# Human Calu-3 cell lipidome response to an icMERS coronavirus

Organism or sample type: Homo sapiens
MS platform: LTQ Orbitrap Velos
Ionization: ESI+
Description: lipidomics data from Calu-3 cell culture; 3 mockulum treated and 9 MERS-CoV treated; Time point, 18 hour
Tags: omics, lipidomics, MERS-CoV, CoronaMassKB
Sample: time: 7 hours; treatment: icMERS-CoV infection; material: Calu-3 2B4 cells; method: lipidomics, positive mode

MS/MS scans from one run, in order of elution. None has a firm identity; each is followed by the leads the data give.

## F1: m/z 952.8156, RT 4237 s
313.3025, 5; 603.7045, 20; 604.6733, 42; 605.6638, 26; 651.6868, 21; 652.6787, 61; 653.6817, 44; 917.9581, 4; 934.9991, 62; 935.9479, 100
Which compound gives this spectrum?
Tentative composition C61H108NO6+. What was isolated is the M+2 isotope of that ion.

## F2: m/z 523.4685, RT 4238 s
95.0852, 58 (C7H11+); 97.1009, 16 (C7H13+); 109.1010, 42 (C8H13+); 111.1166, 11 (C8H15+); 123.1167, 25 (C9H15+); 125.1323, 3 (C9H17+); 137.1324, 12 (C10H17+); 151.1481, 4 (C11H19+); 193.1951, 4 (C14H25+); 211.2055, 21 (C14H27O+); 221.2268, 3 (C16H29+); 239.2368, 14 (C16H31O+); 523.4711, 100 (C33H63O4+ precursor)
Best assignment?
Tentative composition C33H63O4+.

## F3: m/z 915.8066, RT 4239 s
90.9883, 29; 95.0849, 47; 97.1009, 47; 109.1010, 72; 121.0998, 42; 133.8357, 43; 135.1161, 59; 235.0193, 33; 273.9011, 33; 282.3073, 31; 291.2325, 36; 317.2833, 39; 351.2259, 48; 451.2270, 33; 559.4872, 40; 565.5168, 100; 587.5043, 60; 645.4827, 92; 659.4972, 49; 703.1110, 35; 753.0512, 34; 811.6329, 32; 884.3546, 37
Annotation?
Tentative composition C57H107N2O6+. Another ion of the same compound would help confirm this.

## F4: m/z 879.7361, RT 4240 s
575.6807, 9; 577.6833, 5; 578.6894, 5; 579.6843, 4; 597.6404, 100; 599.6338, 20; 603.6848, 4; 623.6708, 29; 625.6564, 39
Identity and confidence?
Ion formula C55H100NaO6+; adduct and structure open. A better scan would help confirm this.

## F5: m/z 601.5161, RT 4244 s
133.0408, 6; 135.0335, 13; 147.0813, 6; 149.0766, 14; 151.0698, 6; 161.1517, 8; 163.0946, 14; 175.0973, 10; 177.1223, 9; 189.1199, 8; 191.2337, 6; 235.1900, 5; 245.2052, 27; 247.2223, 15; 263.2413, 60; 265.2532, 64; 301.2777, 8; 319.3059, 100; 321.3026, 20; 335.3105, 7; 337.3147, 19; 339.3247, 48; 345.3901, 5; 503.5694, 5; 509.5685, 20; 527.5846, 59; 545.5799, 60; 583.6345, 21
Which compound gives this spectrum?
Tentative composition C39H69O4+. Some main peaks are unassigned, so the spectrum may be mixed.

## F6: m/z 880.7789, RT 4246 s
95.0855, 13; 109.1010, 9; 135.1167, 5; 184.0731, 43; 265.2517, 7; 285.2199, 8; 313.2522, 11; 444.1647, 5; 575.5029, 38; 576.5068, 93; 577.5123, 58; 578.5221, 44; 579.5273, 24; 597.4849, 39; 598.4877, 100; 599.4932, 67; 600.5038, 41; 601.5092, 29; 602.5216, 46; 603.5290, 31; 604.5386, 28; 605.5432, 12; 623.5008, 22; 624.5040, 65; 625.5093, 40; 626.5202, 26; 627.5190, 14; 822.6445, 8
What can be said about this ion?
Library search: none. No confident formula. Fragments with one fitting formula: 135.1167 C10H15+, 109.1010 C8H13+, 95.0855 C7H11+.

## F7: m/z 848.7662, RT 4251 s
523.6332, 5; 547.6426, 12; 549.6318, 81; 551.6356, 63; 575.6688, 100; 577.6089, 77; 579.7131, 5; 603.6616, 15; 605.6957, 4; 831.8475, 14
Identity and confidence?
Tentative composition C53H102NO6+.

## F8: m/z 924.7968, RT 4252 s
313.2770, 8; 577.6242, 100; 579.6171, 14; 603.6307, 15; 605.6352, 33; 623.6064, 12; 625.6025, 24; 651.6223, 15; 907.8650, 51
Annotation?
Tentative composition C59H106NO6+.

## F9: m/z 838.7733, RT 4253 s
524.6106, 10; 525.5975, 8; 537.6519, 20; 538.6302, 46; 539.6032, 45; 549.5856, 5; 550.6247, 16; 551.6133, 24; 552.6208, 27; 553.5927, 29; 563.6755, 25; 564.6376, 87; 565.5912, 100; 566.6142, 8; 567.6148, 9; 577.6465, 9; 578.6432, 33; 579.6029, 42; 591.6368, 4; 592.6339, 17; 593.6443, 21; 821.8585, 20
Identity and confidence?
Tentative composition C52H102NO6+. What was isolated is the M+2 isotope of that ion.

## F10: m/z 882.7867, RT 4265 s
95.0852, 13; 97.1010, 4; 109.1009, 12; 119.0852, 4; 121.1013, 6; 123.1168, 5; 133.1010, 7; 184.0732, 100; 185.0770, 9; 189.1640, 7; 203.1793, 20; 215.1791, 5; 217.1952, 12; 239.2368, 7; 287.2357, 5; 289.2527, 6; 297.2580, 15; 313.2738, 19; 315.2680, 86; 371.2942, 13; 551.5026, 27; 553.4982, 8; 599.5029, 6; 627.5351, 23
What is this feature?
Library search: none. No confident formula. Fragments with one fitting formula: 133.1010 C10H13+, 121.1013 C9H13+, 109.1009 C8H13+, 95.0852 C7H11+.

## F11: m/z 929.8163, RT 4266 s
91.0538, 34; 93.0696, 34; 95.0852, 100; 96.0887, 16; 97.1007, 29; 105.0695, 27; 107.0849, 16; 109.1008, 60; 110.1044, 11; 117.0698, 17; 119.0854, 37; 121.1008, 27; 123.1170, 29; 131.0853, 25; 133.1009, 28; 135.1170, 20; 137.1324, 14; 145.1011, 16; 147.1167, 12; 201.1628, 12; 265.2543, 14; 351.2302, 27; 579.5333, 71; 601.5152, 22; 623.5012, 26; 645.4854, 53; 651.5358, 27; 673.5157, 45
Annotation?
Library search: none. No confident formula. Fragments with one fitting formula: 147.1167 C11H15+, 145.1011 C11H13+, 137.1324 C10H17+, 135.1170 C10H15+, 133.1009 C10H13+, 131.0853 C10H11+, 123.1170 C9H15+, 121.1008 C9H13+, 119.0854 C9H11+, 117.0698 C9H9+, 109.1008 C8H13+, 107.0849 C8H11+, 105.0695 C8H9+, 97.1007 C7H13+, 95.0852 C7H11+, 93.0696 C7H9+, 91.0538 C7H7+.

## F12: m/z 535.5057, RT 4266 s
93.0697, 5 (C7H9+); 95.0852, 49 (C7H11+); 97.1009, 100 (C7H13+); 107.0855, 8 (C8H11+); 109.1010, 33 (C8H13+); 111.0803, 6 (C7H11O+); 111.1166, 50 (C8H15+); 121.1012, 30 (C9H13+); 123.1167, 21 (C9H15+); 125.0959, 4 (C8H13O+); 125.1325, 10 (C9H17+); 135.1167, 25 (C10H15+); 137.1325, 11 (C10H17+); 149.1325, 15 (C11H17+); 163.1494, 5; 177.1656, 4; 211.2056, 5 (C14H27O+); 219.2103, 12 (C16H27+); 237.2218, 18 (C16H29O+); 282.3159, 5; 295.2641, 11 (C19H35O2+); 296.3312, 5; 535.5125, 17 (C35H67O3+ precursor)
What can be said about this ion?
Tentative composition C35H67O3+. Estimated probability 0.58.

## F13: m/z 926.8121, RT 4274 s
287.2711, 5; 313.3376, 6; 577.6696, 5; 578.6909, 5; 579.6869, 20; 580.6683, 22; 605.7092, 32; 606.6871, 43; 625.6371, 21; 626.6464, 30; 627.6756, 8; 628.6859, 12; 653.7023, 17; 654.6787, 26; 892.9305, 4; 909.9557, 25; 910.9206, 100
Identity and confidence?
Ion formula C59H108NO6+; adduct and structure open. A better scan would help confirm this.

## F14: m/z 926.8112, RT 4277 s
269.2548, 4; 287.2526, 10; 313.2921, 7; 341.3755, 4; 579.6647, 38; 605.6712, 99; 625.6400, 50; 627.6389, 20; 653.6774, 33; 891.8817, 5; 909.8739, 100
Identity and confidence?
Tentative composition C59H108NO6+.

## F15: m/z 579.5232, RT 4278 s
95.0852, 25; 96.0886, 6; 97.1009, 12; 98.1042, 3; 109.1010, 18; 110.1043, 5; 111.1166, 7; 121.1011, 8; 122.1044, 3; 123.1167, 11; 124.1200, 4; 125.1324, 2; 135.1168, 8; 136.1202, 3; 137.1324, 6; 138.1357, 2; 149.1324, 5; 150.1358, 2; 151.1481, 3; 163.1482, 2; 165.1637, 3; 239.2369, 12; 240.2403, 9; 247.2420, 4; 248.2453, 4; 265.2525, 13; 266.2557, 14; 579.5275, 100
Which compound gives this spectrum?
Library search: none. No confident formula. Fragments with one fitting formula: 165.1637 C12H21+, 163.1482 C12H19+, 151.1481 C11H19+, 149.1324 C11H17+, 137.1324 C10H17+, 135.1168 C10H15+, 125.1324 C9H17+, 123.1167 C9H15+, 121.1011 C9H13+, 111.1166 C8H15+, 109.1010 C8H13+, 97.1009 C7H13+, 95.0852 C7H11+.

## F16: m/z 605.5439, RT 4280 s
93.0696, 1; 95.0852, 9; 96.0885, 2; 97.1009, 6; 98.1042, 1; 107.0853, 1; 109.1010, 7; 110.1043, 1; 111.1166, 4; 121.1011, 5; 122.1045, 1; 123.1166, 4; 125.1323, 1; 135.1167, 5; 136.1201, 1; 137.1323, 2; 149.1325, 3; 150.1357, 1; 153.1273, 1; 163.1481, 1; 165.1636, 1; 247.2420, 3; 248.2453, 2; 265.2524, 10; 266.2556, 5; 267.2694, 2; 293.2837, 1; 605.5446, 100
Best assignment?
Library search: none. No confident formula. Fragments with one fitting formula: 165.1636 C12H21+, 163.1481 C12H19+, 153.1273 C10H17O+, 149.1325 C11H17+, 137.1323 C10H17+, 135.1167 C10H15+, 125.1323 C9H17+, 123.1166 C9H15+, 121.1011 C9H13+, 111.1166 C8H15+, 109.1010 C8H13+, 107.0853 C8H11+, 97.1009 C7H13+, 95.0852 C7H11+, 93.0696 C7H9+.

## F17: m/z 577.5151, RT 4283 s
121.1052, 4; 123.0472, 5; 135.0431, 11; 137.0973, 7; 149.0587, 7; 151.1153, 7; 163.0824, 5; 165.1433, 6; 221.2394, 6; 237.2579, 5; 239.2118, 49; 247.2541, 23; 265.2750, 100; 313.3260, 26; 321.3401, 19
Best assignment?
Ion formula C37H69O4+; adduct and structure open. A better scan would help confirm this.

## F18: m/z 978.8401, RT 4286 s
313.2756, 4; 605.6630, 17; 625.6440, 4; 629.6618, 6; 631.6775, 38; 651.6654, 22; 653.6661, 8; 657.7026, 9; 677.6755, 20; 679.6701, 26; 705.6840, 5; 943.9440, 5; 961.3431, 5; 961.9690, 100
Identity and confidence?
Tentative composition C63H112NO6+. A better scan would help confirm this.

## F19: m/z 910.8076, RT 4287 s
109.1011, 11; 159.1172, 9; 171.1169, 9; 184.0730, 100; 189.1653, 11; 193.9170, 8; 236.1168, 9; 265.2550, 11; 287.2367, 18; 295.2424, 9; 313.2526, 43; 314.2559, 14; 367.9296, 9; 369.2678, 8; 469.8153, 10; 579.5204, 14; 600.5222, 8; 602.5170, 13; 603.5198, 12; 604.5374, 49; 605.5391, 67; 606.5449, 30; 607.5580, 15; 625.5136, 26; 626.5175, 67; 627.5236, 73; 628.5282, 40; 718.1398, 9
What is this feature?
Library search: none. No confident formula. Fragments with one fitting formula: 171.1169 C13H15+, 159.1172 C12H15+, 109.1011 C8H13+.
